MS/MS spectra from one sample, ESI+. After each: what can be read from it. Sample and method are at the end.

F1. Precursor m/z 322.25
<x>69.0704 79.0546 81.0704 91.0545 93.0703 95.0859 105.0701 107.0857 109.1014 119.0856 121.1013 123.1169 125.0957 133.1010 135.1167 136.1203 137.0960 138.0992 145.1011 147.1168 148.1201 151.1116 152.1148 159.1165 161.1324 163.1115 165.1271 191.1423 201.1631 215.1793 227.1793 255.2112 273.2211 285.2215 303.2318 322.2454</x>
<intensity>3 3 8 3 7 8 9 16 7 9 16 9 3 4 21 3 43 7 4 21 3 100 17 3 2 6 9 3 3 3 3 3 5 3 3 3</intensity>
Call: By mass alone: 151.1116 C10H15O+, 137.0960 C9H13O+, 119.0856 C9H11+, 109.1014 C8H13+, 107.0857 C8H11+, 105.0701 C8H9+, 95.0859 C7H11+, 93.0703 C7H9+, 81.0704 C6H9+. Formula: undetermined. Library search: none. Retention time: 3.7 min.

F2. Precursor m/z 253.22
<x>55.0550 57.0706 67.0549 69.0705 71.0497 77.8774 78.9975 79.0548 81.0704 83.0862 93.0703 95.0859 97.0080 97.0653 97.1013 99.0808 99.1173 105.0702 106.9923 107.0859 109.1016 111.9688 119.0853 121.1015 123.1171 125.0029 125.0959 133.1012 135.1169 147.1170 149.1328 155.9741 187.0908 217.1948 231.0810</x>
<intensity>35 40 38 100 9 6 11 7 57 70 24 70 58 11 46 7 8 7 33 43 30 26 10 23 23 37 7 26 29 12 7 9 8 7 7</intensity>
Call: Formula: undetermined. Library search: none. Retention time: 3.7 min.

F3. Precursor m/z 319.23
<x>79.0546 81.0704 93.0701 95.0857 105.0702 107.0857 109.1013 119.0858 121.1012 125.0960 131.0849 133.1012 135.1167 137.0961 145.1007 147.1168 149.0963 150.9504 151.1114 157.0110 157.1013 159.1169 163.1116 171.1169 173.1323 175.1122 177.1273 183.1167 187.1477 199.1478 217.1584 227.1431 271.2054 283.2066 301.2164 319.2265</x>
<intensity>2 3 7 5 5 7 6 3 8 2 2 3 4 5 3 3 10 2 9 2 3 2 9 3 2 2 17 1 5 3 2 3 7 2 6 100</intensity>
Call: By mass alone: 119.0858 C9H11+, 109.1013 C8H13+, 107.0857 C8H11+, 105.0702 C8H9+, 95.0857 C7H11+, 93.0701 C7H9+, 81.0704 C6H9+, 79.0546 C6H7+. Formula: undetermined. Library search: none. Retention time: 3.7 min.

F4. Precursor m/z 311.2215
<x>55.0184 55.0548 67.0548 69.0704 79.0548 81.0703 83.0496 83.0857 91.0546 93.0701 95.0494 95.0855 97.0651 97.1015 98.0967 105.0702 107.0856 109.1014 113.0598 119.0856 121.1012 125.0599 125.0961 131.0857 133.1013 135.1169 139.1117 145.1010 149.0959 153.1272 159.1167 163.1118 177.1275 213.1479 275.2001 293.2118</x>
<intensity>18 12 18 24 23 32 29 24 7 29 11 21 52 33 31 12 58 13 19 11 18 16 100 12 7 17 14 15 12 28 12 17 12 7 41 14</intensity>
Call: By mass alone: 163.1118 C11H15O+, 153.1272 C10H17O+, 139.1117 C9H15O+, 125.0961 C8H13O+, 125.0599 C7H9O2+, 119.0856 C9H11+, 113.0598 C6H9O2+, 109.1014 C8H13+, 107.0856 C8H11+, 105.0702 C8H9+, 98.0967 C6H12N+, 97.1015 C7H13+, 97.0651 C6H9O+, 95.0855 C7H11+, 95.0494 C6H7O+, 93.0701 C7H9+, 91.0546 C7H7+, 83.0857 C6H11+, 83.0496 C5H7O+, 81.0703 C6H9+, 79.0548 C6H7+, 69.0704 C5H9+, 67.0548 C5H7+, 55.0548 C4H7+, 55.0184 C3H3O+. Formula: undetermined. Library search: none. Retention time: 3.7 min.

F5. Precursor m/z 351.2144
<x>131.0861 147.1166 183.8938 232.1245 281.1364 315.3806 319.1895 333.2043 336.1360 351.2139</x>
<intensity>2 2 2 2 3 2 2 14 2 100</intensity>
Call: By mass alone: 131.0861 C10H11+. Formula: undetermined. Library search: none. Retention time: 3.7 min.

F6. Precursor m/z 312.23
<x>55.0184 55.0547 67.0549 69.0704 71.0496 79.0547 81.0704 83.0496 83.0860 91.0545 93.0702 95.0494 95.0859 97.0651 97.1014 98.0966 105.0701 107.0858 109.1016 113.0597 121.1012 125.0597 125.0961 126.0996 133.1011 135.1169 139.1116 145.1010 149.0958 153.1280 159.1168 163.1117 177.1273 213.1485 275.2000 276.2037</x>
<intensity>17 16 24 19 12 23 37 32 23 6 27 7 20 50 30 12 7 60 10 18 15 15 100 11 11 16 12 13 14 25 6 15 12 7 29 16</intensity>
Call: By mass alone: 163.1117 C11H15O+, 153.1280 C10H17O+, 139.1116 C9H15O+, 125.0961 C8H13O+, 125.0597 C7H9O2+, 113.0597 C6H9O2+, 109.1016 C8H13+, 107.0858 C8H11+, 105.0701 C8H9+, 98.0966 C6H12N+, 97.1014 C7H13+, 97.0651 C6H9O+, 95.0859 C7H11+, 95.0494 C6H7O+, 93.0702 C7H9+, 91.0545 C7H7+, 83.0860 C6H11+, 83.0496 C5H7O+, 81.0704 C6H9+, 79.0547 C6H7+, 71.0496 C4H7O+, 69.0704 C5H9+, 67.0549 C5H7+, 55.0547 C4H7+, 55.0184 C3H3O+. Formula: undetermined. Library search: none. Retention time: 3.8 min.

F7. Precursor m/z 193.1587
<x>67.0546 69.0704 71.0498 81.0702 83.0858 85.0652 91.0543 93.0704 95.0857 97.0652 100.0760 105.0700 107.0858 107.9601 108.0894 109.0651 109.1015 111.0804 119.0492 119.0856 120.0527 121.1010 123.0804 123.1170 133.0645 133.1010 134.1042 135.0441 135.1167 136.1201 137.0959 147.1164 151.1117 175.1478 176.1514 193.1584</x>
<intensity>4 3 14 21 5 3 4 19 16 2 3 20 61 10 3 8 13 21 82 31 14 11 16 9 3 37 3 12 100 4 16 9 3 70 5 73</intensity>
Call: By mass alone: 123.0804 C8H11O+, 119.0856 C9H11+, 111.0804 C7H11O+, 109.1015 C8H13+, 109.0651 C7H9O+, 107.0858 C8H11+, 105.0700 C8H9+, 95.0857 C7H11+, 93.0704 C7H9+, 81.0702 C6H9+, 71.0498 C4H7O+. Formula: undetermined. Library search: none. Retention time: 3.8 min.

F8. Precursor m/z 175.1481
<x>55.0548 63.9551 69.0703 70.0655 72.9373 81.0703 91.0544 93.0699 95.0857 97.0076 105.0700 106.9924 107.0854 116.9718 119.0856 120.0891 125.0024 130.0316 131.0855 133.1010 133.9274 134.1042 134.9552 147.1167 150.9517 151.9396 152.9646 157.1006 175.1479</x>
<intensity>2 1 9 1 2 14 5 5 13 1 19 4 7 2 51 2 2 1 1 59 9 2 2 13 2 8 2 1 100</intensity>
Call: By mass alone: 119.0856 C9H11+, 107.0854 C8H11+, 105.0700 C8H9+, 95.0857 C7H11+, 93.0699 C7H9+, 91.0544 C7H7+, 81.0703 C6H9+, 69.0703 C5H9+. Formula: undetermined. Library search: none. Retention time: 3.8 min.

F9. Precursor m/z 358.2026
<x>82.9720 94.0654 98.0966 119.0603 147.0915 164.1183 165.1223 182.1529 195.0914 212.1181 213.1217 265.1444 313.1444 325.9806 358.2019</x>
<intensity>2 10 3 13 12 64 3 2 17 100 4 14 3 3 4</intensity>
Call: By mass alone: 164.1183 C9H14N3+, 147.0915 C9H11N2+, 119.0603 C7H7N2+, 94.0654 C6H8N+. Formula: undetermined. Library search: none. Retention time: 3.8 min.

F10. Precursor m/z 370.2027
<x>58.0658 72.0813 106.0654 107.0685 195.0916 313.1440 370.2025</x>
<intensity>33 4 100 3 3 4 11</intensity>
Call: By mass alone: 106.0654 C7H8N+, 58.0658 C3H8N+. Formula: undetermined. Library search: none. Retention time: 3.8 min.

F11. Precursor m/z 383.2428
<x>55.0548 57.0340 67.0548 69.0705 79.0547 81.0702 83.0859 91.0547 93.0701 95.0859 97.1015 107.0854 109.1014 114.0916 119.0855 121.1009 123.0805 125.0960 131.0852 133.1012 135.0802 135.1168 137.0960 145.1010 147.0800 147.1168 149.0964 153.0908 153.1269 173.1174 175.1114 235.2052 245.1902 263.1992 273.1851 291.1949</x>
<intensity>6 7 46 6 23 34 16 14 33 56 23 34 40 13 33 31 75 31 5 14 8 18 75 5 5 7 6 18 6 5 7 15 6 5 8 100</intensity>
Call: By mass alone: 173.1174 C9H17O3+, 149.0964 C10H13O+, 137.0960 C9H13O+, 131.0852 C10H11+, 125.0960 C8H13O+, 123.0805 C8H11O+, 119.0855 C9H11+, 114.0916 C6H12NO+, 109.1014 C8H13+, 107.0854 C8H11+, 97.1015 C7H13+, 95.0859 C7H11+, 93.0701 C7H9+, 91.0547 C7H7+, 83.0859 C6H11+, 81.0702 C6H9+, 79.0547 C6H7+, 69.0705 C5H9+, 67.0548 C5H7+, 57.0340 C3H5O+, 55.0548 C4H7+. Formula: undetermined. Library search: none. Retention time: 3.8 min.

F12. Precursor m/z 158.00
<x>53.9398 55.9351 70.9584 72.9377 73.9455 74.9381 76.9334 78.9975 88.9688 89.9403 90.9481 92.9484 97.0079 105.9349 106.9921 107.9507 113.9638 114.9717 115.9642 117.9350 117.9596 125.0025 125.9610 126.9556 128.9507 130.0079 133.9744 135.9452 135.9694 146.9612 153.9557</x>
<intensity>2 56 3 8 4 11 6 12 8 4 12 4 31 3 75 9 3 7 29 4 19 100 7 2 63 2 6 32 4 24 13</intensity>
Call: Reads as inorganic or metal-containing ion. (p = 0.80). Retention time: 3.8 min.

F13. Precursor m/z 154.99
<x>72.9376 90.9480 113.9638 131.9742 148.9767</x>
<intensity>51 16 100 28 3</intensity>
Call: Reads as inorganic or metal-containing ion. (p = 0.80). Retention time: 3.8 min.

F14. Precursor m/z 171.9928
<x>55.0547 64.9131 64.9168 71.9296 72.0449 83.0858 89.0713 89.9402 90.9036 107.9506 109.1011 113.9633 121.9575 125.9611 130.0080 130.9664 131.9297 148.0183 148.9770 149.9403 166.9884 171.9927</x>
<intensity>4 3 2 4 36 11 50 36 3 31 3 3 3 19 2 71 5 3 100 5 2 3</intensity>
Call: Reads as inorganic or metal-containing ion. (p = 0.80). Retention time: 3.9 min.

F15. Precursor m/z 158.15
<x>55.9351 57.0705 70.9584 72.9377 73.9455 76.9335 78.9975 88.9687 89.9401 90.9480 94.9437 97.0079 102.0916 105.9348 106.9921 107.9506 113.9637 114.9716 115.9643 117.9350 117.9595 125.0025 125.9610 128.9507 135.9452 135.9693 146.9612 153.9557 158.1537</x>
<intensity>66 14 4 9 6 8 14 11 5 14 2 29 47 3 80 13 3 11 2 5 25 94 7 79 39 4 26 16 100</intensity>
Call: Formula: undetermined. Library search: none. Retention time: 3.9 min.

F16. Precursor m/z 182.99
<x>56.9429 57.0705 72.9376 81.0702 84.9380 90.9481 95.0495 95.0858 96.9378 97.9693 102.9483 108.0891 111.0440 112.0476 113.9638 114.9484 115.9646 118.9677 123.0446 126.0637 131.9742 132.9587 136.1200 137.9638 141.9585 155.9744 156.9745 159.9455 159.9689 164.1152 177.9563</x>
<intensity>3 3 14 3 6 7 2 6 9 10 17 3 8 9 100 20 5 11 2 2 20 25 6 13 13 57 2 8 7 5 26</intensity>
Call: Reads as inorganic or metal-containing ion. (p = 0.80). Retention time: 3.9 min.

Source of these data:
Organism: Euphorbiaceae
Instrument: Q-Exactive Plus
Preparation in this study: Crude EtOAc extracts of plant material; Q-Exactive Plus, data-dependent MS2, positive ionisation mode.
Extract: ethyl acetate
Method: Q-Exactive Plus, ddMS2, positive mode
Setting: New Caledonia
Material: plant crude extract
Study: New Caledonian Euphorbiaceae part1
Keywords: euphorbiaceae, new-caledonia
MassIVE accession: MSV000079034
